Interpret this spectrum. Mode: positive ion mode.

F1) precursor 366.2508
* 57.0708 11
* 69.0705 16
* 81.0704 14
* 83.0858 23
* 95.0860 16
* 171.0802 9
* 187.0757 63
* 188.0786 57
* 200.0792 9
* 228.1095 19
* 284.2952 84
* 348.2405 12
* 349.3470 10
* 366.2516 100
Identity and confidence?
Neutral losses: H2O to 348.2405. Fragments with one fitting formula: 95.0860 C7H11+, 83.0858 C6H11+, 81.0704 C6H9+, 69.0705 C5H9+. RT = 18.1 min

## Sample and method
Organism or sample type: Halapricum desulfurican
Acquired on: Q Exactive
Study design: Intact polar lipids of haloarchaea isolated from hypersaline lakes were profiled by LC-MS/MS. Each species or strain was run once, so the design compares organisms without replicates.
Strain: HSR12-1
Material: archaeal cells, intact polar lipids
Study: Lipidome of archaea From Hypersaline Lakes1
